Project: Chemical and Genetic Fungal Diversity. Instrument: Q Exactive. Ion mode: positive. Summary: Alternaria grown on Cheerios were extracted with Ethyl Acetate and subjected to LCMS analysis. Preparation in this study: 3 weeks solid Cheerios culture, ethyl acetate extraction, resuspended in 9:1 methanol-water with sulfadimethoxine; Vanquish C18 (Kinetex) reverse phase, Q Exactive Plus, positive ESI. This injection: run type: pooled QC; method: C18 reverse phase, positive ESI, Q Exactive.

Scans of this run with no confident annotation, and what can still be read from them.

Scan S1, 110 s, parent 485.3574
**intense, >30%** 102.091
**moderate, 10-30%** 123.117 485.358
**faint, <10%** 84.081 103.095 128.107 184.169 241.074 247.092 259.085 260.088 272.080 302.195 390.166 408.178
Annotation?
[M+H]+ of C26H48N2O6, probably CC1(C)CC(OC(=O)CCC(=O)OC2CC(C)(C)N(CCO)C(C)(C)C2)CC(C)(C)N1CCO. Class: Piperidines.
Peak assignments: 485.358 = precursor | 302.195 = C15H28NO5+ (piece *OC(=O)CCC(=O)OC1CC(C)(C)N(CCO)C(C)(C)C1) | 184.169 = C11H22NO+ (piece *C1CC(C)(C)N(CCO)C(C)(C)C1) | 128.107 = C7H14NO+ | 123.117 = C9H15+ | 102.091 = C5H12NO+ | 84.081 = C5H10N+ tetrahydropyridinium (piperidine type)
Candidates for C26H48N2O6 [M+H]+, with the chance of each: CC1(C)CC(OC(=O)CCC(=O)OC2CC(C)(C)N(CCO)C(C)(C)C2)CC(C)(C)N1CCO: 0.72 | CCON1C(C)(C)CC(OC(=O)CCC(=O)OC2CC(C)(C)N(OCC)C(C)(C)C2)CC1(C)C: 0.04 | not listed: 0.24

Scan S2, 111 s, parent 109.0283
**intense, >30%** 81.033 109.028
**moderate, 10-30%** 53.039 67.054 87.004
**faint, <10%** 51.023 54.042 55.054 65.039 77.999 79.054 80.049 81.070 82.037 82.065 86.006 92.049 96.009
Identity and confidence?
Tentatively 5-Hydroxymethyl-2-furancarboxaldehyde, O=Cc1ccc(CO)o1 or a related isomer (C6H6O3, [M+H-H2O]+).
Peak assignments: 109.028 = precursor | 81.033 = C5H5O+ loss of CO | 53.039 = C4H5+ loss of C2O2
Candidates, with the chance of each: 5-Hydroxymethyl-2-furancarboxaldehyde, O=Cc1ccc(CO)o1 as [M+H-H2O]+: 0.27 | 1,4-benzoquinone, O=C1C=CC(=O)C=C1 as [M+H]+: 0.04 | not listed: 0.69

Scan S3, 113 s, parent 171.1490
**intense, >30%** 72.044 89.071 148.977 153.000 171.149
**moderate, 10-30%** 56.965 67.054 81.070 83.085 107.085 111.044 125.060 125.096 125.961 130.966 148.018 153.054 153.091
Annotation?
Ion formula probably C9H19N2O+.

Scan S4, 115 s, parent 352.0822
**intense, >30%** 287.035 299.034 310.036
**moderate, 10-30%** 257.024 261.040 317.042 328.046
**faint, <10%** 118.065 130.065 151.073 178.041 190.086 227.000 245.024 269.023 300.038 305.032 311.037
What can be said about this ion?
Ion C13H20Cl2N3O4+, likely [M+NH4]+ of C13H16Cl2N2O4; structure open.
Peak assignments: 310.036 = C10H14Cl2N3O4+ loss of C3H6 | 299.034 = C13H13Cl2N2O2+ loss of 2 H2O + NH3 | 287.035 = C12H13Cl2N2O2+ loss of CH7NO2 | 269.023 = C12H11Cl2N2O+ loss of CH9NO3 | 261.040 = C7H15Cl2N2O4+ loss of C6H5N | 257.024 = C11H11Cl2N2O+ loss of C2H9NO3 | 245.024 = C10H11Cl2N2O+ | 190.086 = C11H12NO2+ | 178.041 = C10H9ClN+ | 130.065 = C9H8N+ | 118.065 = C8H8N+
Candidates for C13H16Cl2N2O4 [M+NH4]+, with the chance of each: CC(=O)Nc1ccc(C(O)C(CO)NC(=O)C(Cl)Cl)cc1: 0.43 | not listed: 0.57

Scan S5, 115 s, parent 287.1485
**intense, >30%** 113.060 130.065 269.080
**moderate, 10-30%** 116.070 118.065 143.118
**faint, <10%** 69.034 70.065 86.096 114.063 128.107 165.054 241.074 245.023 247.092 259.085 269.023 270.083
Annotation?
Tentatively C=C(C)C(=O)OCCOCCOCCOC(=O)C(=C)C (C14H22O6, [M+H]+). Much of the strong signal is not assigned to this ion.

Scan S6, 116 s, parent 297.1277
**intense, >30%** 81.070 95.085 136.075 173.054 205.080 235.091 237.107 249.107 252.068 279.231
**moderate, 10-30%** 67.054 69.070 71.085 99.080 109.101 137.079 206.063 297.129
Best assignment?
Ion formula probably C9H18N6NaO4+.
Peak assignments: 297.129 = precursor | 249.107 = C8H14N6NaO2+ loss of CH4O2 | 237.107 = C7H14N6NaO2+ loss of C2H4O2 | 235.091 = C7H12N6NaO2+ loss of C2H6O2 | 205.080 = C6H10N6NaO+ loss of C3H8O3 | 137.079 = C4H10N4Na+ | 71.085 = C5H11+ | 69.070 = C5H9+ | 67.054 = C5H7+
Candidates for C9H18N6O4 [M+Na]+, with the chance of each: COCNc1nc(NCOC)nc(N(CO)CO)n1: 0.08 | COCN(COC)c1nc(N)nc(N(CO)CO)n1: 0.07 | COCN(CO)c1nc(N)nc(N(CO)COC)n1 (in silico): 0.07 | not listed: 0.78

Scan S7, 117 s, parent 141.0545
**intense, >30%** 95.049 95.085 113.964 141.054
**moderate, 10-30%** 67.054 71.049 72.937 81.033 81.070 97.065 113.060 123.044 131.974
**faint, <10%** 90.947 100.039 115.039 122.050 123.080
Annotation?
Precursor loses CO to 113.060, CH2O2 to 95.049, C2H4O2 to 81.033, C2H2O3 to 67.054. Fragments with one fitting formula: 123.044 C7H7O2+, 115.039 C5H7O3+, 113.060 C6H9O2+, 100.039 C4H6NO2+, 97.065 C6H9O+, 95.049 C6H7O+, 81.070 C6H9+, 81.033 C5H5O+, 71.049 C4H7O+, 67.054 C5H7+.

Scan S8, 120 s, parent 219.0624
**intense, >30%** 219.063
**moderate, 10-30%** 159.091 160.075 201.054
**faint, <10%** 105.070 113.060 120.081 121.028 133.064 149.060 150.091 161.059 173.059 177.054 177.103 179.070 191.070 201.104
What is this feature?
Fragments with one fitting formula: 113.060 C6H9O2+, 105.070 C8H9+.

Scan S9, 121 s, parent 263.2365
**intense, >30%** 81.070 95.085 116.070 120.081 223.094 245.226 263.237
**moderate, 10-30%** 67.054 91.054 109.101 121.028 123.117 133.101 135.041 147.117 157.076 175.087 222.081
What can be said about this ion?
Precursor loses H2O to 245.226. Fragments with one fitting formula: 147.117 C11H15+, 133.101 C10H13+, 123.117 C9H15+, 109.101 C8H13+, 95.085 C7H11+, 91.054 C7H7+, 81.070 C6H9+, 67.054 C5H7+.

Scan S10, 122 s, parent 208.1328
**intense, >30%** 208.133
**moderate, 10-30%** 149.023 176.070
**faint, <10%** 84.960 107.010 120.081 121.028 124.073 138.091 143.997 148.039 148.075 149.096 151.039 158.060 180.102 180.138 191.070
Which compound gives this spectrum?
Ion formula probably C12H18NO2+. This scan alone may not settle the call.

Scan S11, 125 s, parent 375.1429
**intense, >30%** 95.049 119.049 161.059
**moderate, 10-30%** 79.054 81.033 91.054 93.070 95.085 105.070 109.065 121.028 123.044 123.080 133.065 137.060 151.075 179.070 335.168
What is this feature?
Ion formula probably C20H23O7+.
Peak assignments: 179.070 = C10H11O3+ | 161.059 = C10H9O2+ | 151.075 = C9H11O2+ | 137.060 = C8H9O2+ | 133.065 = C9H9O+ | 123.080 = C8H11O+ | 123.044 = C7H7O2+ | 121.028 = C7H5O2+ | 119.049 = C8H7O+ | 109.065 = C7H9O+ | 105.070 = C8H9+ | 95.085 = C7H11+ | 95.049 = C6H7O+ | 93.070 = C7H9+ | 91.054 = C7H7+ | 81.033 = C5H5O+ | 79.054 = C6H7+

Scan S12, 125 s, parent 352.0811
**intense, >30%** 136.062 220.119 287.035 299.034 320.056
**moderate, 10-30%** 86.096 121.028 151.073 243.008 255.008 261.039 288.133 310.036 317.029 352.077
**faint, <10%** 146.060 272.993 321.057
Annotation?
Composition C13H20Cl2N3O4+; not identified further. Class: Benzene and substituted derivatives. This scan alone may not settle the call.
Peak assignments: 320.056 = C12H16Cl2N3O3+ loss of CH4O | 310.036 = C10H14Cl2N3O4+ loss of C3H6 | 299.034 = C13H13Cl2N2O2+ loss of 2 H2O + NH3 | 287.035 = C12H13Cl2N2O2+ loss of CH7NO2 | 255.008 = C11H9Cl2N2O+ loss of C2H11NO3 | 243.008 = C10H9Cl2N2O+ | 151.073 = C7H9N3O+• | 146.060 = C9H8NO+ | 121.028 = C7H5O2+ | 86.096 = C5H12N+

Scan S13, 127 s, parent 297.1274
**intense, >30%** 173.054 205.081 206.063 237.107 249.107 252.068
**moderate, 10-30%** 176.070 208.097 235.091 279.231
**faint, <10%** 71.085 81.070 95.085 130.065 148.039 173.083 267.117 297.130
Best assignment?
Ion formula probably C9H18N6NaO4+. This scan alone may not settle the call.
Peak assignments: 297.130 = precursor | 267.117 = C8H16N6NaO3+ loss of CH2O | 249.107 = C8H14N6NaO2+ loss of CH4O2 | 237.107 = C7H14N6NaO2+ loss of C2H4O2 | 235.091 = C7H12N6NaO2+ loss of C2H6O2 | 205.081 = C6H10N6NaO+ loss of C3H8O3 | 71.085 = C5H11+
Candidates for C9H18N6O4 [M+Na]+, with the chance of each: COCN(CO)c1nc(N)nc(N(CO)COC)n1 (in silico): 0.08 | COCN(COC)c1nc(N)nc(N(CO)CO)n1: 0.05 | COCNc1nc(NCOC)nc(N(CO)CO)n1: 0.04 | not listed: 0.83

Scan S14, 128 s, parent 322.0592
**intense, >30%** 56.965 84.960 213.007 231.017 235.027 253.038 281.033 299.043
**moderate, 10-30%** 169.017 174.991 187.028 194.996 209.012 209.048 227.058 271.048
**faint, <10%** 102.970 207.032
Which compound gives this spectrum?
Likely calcium adduct ion: CaC13H16NO6+.

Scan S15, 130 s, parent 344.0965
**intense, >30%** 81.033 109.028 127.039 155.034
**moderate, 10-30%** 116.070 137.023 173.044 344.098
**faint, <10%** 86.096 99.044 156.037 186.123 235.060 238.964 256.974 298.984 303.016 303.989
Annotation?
Ion C14H18NO9+, likely [M+NH4]+ of C14H14O9; structure open.
Peak assignments: 344.098 = precursor | 235.060 = C12H11O5+ | 173.044 = C7H9O5+ | 155.034 = C7H7O4+ | 137.023 = C7H5O3+ | 127.039 = C6H7O3+ | 109.028 = C6H5O2+ | 99.044 = C5H7O2+ | 81.033 = C5H5O+
